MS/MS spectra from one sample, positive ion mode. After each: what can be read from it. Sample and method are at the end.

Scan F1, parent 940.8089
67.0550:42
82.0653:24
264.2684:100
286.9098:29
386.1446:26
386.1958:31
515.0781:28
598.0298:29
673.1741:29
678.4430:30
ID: Ion formula probably C60H108NO6+. The selected precursor is its M+2 isotope peak. The spectrum may be mixed. Eluted at 15.8 min. CE 40.

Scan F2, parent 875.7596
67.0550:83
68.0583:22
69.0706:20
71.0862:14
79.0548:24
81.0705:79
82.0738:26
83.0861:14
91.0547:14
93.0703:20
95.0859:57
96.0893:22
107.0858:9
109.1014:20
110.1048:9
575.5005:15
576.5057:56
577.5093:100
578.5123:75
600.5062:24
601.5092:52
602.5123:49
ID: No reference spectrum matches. No confident formula. Small ions: 109.1014 C8H13+, 107.0858 C8H11+, 95.0859 C7H11+, 93.0703 C7H9+, 91.0547 C7H7+, 83.0861 C6H11+, 81.0705 C6H9+, 79.0548 C6H7+, 71.0862 C5H11+, 69.0706 C5H9+, 67.0550 C5H7+. The spectrum may be mixed. Eluted at 15.8 min. CE 40.

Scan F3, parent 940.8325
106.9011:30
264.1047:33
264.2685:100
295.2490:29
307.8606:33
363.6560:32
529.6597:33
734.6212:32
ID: Ion formula probably C60H110NO6+. Eluted at 15.9 min. CE 40.

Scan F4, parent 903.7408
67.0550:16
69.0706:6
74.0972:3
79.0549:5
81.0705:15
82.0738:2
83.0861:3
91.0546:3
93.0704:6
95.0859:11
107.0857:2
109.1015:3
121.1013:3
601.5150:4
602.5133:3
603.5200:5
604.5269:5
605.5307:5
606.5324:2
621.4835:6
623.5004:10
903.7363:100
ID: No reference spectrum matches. No confident formula. Small ions: 121.1013 C9H13+, 109.1015 C8H13+, 107.0857 C8H11+, 95.0859 C7H11+, 93.0704 C7H9+, 91.0546 C7H7+, 83.0861 C6H11+, 81.0705 C6H9+, 79.0549 C6H7+, 74.0972 C4H12N+, 69.0706 C5H9+, 67.0550 C5H7+. Possible markers: 91.0546 (benzyl or tropylium). Eluted at 15.9 min. CE 40.

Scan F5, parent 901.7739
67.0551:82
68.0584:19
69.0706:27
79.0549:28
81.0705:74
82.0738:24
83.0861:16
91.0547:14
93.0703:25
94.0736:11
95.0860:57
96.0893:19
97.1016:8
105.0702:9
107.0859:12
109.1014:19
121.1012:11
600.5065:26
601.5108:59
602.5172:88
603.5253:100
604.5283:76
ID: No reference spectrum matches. No confident formula. Small ions: 121.1012 C9H13+, 109.1014 C8H13+, 107.0859 C8H11+, 105.0702 C8H9+, 97.1016 C7H13+, 95.0860 C7H11+, 93.0703 C7H9+, 91.0547 C7H7+, 83.0861 C6H11+, 81.0705 C6H9+, 79.0549 C6H7+, 69.0706 C5H9+, 67.0551 C5H7+. The spectrum may be mixed. Eluted at 15.9 min. CE 40.

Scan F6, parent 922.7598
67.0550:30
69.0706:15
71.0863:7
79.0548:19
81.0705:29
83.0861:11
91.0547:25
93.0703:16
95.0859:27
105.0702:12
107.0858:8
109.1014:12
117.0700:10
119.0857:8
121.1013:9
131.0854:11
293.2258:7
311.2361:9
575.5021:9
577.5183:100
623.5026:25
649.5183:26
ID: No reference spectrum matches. No confident formula. Small ions: 131.0854 C10H11+, 121.1013 C9H13+, 119.0857 C9H11+, 117.0700 C9H9+, 109.1014 C8H13+, 107.0858 C8H11+, 105.0702 C8H9+, 95.0859 C7H11+, 93.0703 C7H9+, 91.0547 C7H7+, 83.0861 C6H11+, 81.0705 C6H9+, 79.0548 C6H7+, 71.0863 C5H11+, 69.0706 C5H9+, 67.0550 C5H7+. Possible markers: 91.0547 (benzyl or tropylium). The spectrum may be mixed. Eluted at 15.9 min. CE 40.

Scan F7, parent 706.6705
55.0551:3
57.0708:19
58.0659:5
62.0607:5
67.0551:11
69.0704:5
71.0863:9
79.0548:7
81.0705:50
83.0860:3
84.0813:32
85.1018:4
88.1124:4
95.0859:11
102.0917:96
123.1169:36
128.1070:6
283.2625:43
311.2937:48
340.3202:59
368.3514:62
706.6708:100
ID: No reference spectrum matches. Candidate ion formulas, none certain: C45H88NO4+ 0.88. Assuming C45H88NO4+: assigned ions: 368.3514 C23H46NO2+, 340.3202 C21H42NO2+, 311.2937 C20H39O2+, 283.2625 C18H35O2+, 123.1169 C9H15+, 95.0859 C7H11+, 81.0705 C6H9+, 79.0548 C6H7+, 71.0863 C5H11+, 69.0704 C5H9+, 67.0551 C5H7+, 57.0708 C4H9+. Eluted at 15.9 min. CE 40.

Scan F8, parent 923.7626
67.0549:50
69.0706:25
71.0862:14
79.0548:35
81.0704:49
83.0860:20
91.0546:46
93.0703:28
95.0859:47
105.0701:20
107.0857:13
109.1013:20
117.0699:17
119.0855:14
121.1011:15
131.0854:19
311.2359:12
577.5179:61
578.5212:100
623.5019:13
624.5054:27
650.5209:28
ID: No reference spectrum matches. No confident formula. Small ions: 131.0854 C10H11+, 121.1011 C9H13+, 119.0855 C9H11+, 117.0699 C9H9+, 109.1013 C8H13+, 107.0857 C8H11+, 105.0701 C8H9+, 95.0859 C7H11+, 93.0703 C7H9+, 91.0546 C7H7+, 83.0860 C6H11+, 81.0704 C6H9+, 79.0548 C6H7+, 71.0862 C5H11+, 69.0706 C5H9+, 67.0549 C5H7+. Possible markers: 91.0546 (benzyl or tropylium). The spectrum may be mixed. Eluted at 15.9 min. CE 40.

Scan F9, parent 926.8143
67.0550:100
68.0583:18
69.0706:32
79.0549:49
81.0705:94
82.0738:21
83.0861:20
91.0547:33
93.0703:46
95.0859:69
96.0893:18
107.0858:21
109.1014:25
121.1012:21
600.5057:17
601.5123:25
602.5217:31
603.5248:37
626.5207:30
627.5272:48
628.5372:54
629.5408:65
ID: Ion formula probably C59H108NO6+. Eluted at 15.9 min. CE 40.
Fragment ions: 67.0550: C5H7+; 69.0706: C5H9+; 79.0549: C6H7+; 81.0705: C6H9+; 83.0861: C6H11+; 91.0547: C7H7+; 93.0703: C7H9+; 95.0859: C7H11+; 107.0858: C8H11+; 109.1014: C8H13+; 121.1012: C9H13+; 601.5123: C38H67NO4+•; 603.5248: C38H69NO4+•; 627.5272: C40H69NO4+•; 629.5408: C40H71NO4+•

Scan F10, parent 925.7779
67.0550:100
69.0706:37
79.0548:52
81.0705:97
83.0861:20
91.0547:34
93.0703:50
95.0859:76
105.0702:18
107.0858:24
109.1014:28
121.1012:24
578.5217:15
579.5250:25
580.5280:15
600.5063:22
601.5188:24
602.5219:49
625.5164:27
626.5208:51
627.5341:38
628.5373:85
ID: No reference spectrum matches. No confident formula. Small ions: 121.1012 C9H13+, 109.1014 C8H13+, 107.0858 C8H11+, 105.0702 C8H9+, 95.0859 C7H11+, 93.0703 C7H9+, 91.0547 C7H7+, 83.0861 C6H11+, 81.0705 C6H9+, 79.0548 C6H7+, 69.0706 C5H9+, 67.0550 C5H7+. Possible markers: 91.0547 (benzyl or tropylium). The spectrum may be mixed. Eluted at 15.9 min. CE 40.

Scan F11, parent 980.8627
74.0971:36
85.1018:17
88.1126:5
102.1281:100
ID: Ion formula probably C63H114NO6+. Eluted at 15.9 min. CE 40.
Fragment ions: 85.1018: C6H13+

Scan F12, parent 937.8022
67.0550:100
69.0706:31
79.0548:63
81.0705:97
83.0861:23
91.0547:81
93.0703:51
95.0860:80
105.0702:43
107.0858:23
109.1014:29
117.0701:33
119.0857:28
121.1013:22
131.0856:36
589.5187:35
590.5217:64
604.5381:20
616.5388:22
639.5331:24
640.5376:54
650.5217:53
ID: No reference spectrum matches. No confident formula. Small ions: 131.0856 C10H11+, 121.1013 C9H13+, 119.0857 C9H11+, 117.0701 C9H9+, 109.1014 C8H13+, 107.0858 C8H11+, 105.0702 C8H9+, 95.0860 C7H11+, 93.0703 C7H9+, 91.0547 C7H7+, 83.0861 C6H11+, 81.0705 C6H9+, 79.0548 C6H7+, 69.0706 C5H9+, 67.0550 C5H7+. Possible markers: 91.0547 (benzyl or tropylium). Eluted at 15.9 min. CE 40.

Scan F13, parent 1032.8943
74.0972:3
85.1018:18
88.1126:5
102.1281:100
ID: Ion formula probably C67H118NO6+. Class: Glycerolipids. Eluted at 15.9 min. CE 40.
Fragment ions: 85.1018: C6H13+

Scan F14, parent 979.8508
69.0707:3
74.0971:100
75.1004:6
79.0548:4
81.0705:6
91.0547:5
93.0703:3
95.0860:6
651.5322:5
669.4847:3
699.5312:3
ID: Composition C63H112NO6+; not identified further. Class: Glycerolipids. The selected precursor is its M+1 isotope peak. Eluted at 15.9 min. CE 40.

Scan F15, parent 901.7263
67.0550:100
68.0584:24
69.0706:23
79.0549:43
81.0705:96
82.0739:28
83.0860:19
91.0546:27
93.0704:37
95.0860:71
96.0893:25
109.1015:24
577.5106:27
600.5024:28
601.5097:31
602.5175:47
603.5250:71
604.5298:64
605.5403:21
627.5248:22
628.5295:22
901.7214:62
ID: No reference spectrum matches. No confident formula. Small ions: 109.1015 C8H13+, 95.0860 C7H11+, 93.0704 C7H9+, 91.0546 C7H7+, 83.0860 C6H11+, 81.0705 C6H9+, 79.0549 C6H7+, 69.0706 C5H9+, 67.0550 C5H7+. Possible markers: 91.0546 (benzyl or tropylium). The spectrum may be mixed. Eluted at 15.9 min. CE 40.

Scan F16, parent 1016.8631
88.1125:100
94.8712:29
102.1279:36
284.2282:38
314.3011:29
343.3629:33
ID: Ion formula probably C66H114NO6+. Eluted at 15.9 min. CE 40.

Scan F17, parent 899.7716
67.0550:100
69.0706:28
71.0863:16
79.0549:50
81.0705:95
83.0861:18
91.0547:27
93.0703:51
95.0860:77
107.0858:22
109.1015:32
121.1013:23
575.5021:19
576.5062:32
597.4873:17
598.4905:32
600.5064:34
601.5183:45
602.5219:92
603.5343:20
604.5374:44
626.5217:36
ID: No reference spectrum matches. No confident formula. Small ions: 121.1013 C9H13+, 109.1015 C8H13+, 107.0858 C8H11+, 95.0860 C7H11+, 93.0703 C7H9+, 91.0547 C7H7+, 83.0861 C6H11+, 81.0705 C6H9+, 79.0549 C6H7+, 71.0863 C5H11+, 69.0706 C5H9+, 67.0550 C5H7+. Possible markers: 91.0547 (benzyl or tropylium). The spectrum may be mixed. Eluted at 15.9 min. CE 40.

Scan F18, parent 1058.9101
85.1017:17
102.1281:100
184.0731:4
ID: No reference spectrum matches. No confident formula. Small ions: 102.1281 C6H16N+, 85.1017 C6H13+. Eluted at 15.9 min. CE 40.

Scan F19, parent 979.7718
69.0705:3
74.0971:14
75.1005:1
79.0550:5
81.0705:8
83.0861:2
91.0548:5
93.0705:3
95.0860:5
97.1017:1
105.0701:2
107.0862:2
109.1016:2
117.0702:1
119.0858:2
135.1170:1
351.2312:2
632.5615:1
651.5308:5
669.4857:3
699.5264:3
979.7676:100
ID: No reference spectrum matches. No confident formula. Small ions: 135.1170 C10H15+, 119.0858 C9H11+, 117.0702 C9H9+, 109.1016 C8H13+, 107.0862 C8H11+, 105.0701 C8H9+, 97.1017 C7H13+, 95.0860 C7H11+, 93.0705 C7H9+, 91.0548 C7H7+, 83.0861 C6H11+, 81.0705 C6H9+, 79.0550 C6H7+, 74.0971 C4H12N+, 69.0705 C5H9+. Possible markers: 91.0548 (benzyl or tropylium). The spectrum may be mixed. Eluted at 15.9 min. CE 40.

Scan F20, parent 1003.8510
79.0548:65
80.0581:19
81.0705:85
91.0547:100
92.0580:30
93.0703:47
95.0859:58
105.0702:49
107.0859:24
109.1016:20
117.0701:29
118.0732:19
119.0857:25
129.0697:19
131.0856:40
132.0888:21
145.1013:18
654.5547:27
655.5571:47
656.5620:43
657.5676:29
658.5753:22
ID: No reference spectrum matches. No confident formula. Small ions: 145.1013 C11H13+, 131.0856 C10H11+, 129.0697 C10H9+, 119.0857 C9H11+, 117.0701 C9H9+, 109.1016 C8H13+, 107.0859 C8H11+, 105.0702 C8H9+, 95.0859 C7H11+, 93.0703 C7H9+, 91.0547 C7H7+, 81.0705 C6H9+, 79.0548 C6H7+. Possible markers: 91.0547 (benzyl or tropylium). Eluted at 15.9 min. CE 40.

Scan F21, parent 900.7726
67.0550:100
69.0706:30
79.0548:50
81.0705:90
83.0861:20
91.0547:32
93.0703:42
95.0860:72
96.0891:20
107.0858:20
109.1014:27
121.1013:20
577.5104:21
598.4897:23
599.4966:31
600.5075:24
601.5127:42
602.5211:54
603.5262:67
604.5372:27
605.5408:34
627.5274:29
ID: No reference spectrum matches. No confident formula. Small ions: 121.1013 C9H13+, 109.1014 C8H13+, 107.0858 C8H11+, 95.0860 C7H11+, 93.0703 C7H9+, 91.0547 C7H7+, 83.0861 C6H11+, 81.0705 C6H9+, 79.0548 C6H7+, 69.0706 C5H9+, 67.0550 C5H7+. Possible markers: 91.0547 (benzyl or tropylium). The spectrum may be mixed. Eluted at 15.9 min. CE 40.

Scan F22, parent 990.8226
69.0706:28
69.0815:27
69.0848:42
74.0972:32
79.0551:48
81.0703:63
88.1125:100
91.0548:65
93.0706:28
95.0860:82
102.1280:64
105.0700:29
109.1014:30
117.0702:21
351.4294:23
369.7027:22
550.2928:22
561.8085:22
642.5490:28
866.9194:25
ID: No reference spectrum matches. No confident formula. Small ions: 117.0702 C9H9+, 109.1014 C8H13+, 105.0700 C8H9+, 102.1280 C6H16N+, 95.0860 C7H11+, 93.0706 C7H9+, 91.0548 C7H7+, 88.1125 C5H14N+, 81.0703 C6H9+, 79.0551 C6H7+, 74.0972 C4H12N+, 69.0706 C5H9+. Possible markers: 91.0548 (benzyl or tropylium). The spectrum may be mixed. Eluted at 15.9 min. CE 40.

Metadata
Organism or sample type: Mus musculus
Mass spectrometer: Thermo Q Exactive Plus Orbitrap
Sample metadata: time: 3 days post-surgery; genotype: Fgf21 floxed control (wild type); material: heart; method: positive ion mode, reversed phase C18; treatment: sham surgery (control); timepoint: 3 Days
Project: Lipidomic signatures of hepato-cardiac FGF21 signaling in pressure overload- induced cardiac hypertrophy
